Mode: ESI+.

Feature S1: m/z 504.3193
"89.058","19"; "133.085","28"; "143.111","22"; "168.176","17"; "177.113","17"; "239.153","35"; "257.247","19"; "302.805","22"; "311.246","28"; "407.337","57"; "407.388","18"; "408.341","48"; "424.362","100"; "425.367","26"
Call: Best ion formula, uncertain: C22H50NO9S+. This scan alone may not settle the call. tR 357 s.

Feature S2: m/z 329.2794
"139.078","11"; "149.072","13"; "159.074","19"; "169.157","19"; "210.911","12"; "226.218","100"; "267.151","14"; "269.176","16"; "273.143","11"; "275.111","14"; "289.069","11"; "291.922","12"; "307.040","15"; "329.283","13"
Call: Ranked ion formulas (unconfirmed): C18H37N2O3+ (score 0.09, explains 24%). tR 266 s.

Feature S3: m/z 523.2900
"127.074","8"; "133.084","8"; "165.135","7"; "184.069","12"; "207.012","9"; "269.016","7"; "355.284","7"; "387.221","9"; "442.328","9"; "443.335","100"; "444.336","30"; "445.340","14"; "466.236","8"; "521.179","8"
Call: Best ion formula, uncertain: C23H48NaO9S+. Another ion of the same compound would help confirm this. (p = 0.65). tR 367 s.
Fragment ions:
443.335: C23H48NaO6+ (SO3 lost)

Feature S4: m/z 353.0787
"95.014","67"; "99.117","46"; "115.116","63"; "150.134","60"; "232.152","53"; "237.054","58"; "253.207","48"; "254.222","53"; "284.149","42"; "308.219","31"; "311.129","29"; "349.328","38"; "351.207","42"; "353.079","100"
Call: Best ion formula, uncertain: C18H18KO5+. Another ion of the same compound would help confirm this. Some main peaks are unassigned, so the spectrum may be mixed. tR 333 s.

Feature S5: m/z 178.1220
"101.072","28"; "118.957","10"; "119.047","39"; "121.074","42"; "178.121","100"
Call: The ion is C11H16NO+. This scan alone may not settle the call. tR 319 s.

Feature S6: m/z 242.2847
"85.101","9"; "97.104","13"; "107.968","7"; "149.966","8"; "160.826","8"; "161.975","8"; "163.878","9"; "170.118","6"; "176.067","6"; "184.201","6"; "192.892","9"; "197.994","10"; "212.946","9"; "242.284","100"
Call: Best ion formula, uncertain: C16H36N+. tR 525 s.

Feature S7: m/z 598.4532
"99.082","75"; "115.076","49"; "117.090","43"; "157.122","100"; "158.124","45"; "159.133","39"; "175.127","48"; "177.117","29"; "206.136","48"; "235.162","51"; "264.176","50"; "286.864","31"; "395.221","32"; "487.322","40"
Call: Best ion formula, uncertain: C30H64NO10+. This spectrum alone may not be enough to confirm it. Some main peaks are unassigned, so the spectrum may be mixed. tR 515 s.

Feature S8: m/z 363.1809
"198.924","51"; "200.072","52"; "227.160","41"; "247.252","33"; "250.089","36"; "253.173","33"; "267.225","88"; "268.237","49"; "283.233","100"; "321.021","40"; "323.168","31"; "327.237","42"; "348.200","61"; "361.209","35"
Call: The ion is C15H32NaO6S+. Another ion of the same compound would help confirm this. Some main peaks are unassigned, so the spectrum may be mixed. tR 343 s.

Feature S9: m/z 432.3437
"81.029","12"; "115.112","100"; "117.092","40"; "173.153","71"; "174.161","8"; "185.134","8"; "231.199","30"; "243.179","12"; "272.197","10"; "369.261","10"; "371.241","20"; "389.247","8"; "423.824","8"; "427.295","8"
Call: Small ions: 174.161 C8H20N3O+, 117.092 C6H13O2+. Ranked ion formulas (unconfirmed): C22H46N3O5+ (score 0.10, explains 68%). tR 471 s.

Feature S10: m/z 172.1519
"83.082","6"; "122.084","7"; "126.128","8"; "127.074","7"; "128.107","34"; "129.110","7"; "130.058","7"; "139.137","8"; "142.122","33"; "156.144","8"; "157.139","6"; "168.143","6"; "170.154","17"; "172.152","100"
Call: Unassigned. tR 285 s.

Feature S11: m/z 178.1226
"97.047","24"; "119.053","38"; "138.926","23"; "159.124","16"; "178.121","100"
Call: Best ion formula, uncertain: C11H16NO+. tR 394 s.

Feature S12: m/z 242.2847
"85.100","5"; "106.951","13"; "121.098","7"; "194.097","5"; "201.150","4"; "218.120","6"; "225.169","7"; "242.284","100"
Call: Best ion formula, uncertain: C16H36N+. tR 596 s.

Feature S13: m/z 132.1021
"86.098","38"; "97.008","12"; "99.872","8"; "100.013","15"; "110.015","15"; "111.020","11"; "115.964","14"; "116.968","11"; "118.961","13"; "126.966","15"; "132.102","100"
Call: The ion is C6H14NO2+. tR 537 s.

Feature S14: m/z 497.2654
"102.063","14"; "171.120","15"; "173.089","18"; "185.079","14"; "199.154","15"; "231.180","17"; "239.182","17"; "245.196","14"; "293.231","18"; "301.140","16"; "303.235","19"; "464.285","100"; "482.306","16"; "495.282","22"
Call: Tentatively LTD4, CCCCCC=CCC=CC=CC=CC(SCC(N)C(=O)NCC(=O)O)C(O)CCCC(=O)O or a related isomer (C25H40N2O6S, [M+H]+). This scan alone may not settle the call. (p = 0.64). tR 273 s.
Fragment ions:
171.120: C10H19S+
185.079: C9H13O4+
239.182: C15H27S+
303.235: C17H35O2S+
Candidates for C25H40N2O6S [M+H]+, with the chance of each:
LTD4, CCCCCC=CCC=CC=CC=CC(SCC(N)C(=O)NCC(=O)O)C(O)CCCC(=O)O (0.36)
other (0.64)

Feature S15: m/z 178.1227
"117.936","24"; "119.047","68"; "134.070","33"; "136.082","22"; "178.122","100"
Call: Best ion formula, uncertain: C11H16NO+. tR 426 s.

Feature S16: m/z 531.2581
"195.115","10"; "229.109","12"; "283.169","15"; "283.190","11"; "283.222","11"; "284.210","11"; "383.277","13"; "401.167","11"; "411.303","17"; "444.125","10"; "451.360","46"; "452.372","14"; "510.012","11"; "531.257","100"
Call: Unknown. tR 357 s.

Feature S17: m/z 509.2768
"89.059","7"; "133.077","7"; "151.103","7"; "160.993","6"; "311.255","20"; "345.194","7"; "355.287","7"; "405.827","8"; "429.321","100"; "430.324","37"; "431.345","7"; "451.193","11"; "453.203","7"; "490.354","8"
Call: Neutral losses: SO3 to 429.321. Small ions: 89.059 C4H9O2+. tR 360 s.

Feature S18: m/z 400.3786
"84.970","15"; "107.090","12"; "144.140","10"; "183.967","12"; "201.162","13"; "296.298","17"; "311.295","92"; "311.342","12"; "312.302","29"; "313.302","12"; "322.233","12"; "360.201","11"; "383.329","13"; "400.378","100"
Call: Best ion formula, uncertain: C24H50NO3+. tR 429 s.

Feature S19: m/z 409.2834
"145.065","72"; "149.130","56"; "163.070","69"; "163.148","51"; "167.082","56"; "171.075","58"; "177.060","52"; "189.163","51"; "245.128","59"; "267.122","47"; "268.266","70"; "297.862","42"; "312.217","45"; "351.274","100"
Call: Neutral losses: C2H8NO4P to 268.266. Small ions: 163.148 C12H19+. tR 322 s.

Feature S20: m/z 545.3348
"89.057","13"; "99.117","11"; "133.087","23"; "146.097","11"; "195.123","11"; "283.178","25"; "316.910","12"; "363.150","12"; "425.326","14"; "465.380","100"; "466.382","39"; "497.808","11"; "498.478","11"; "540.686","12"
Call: Neutral losses: SO3 to 465.380. Small ions: 146.097 C10H12N+, 99.117 C7H15+. tR 380 s.

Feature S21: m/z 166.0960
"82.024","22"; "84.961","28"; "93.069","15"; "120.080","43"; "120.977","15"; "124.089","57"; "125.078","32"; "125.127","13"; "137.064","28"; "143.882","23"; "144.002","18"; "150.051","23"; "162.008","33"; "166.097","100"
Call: Best ion formula, uncertain: C8H12N3O+. This scan alone may not settle the call. tR 399 s.

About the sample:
Organism: Homo sapiens
Mass spectrometer: maXis
Material: skin swab, Armpit
Clinical group: healthy
Method: C18 positive ESI, maXis Q-TOF
Time: week 6
Treatment: common beauty products applied
Data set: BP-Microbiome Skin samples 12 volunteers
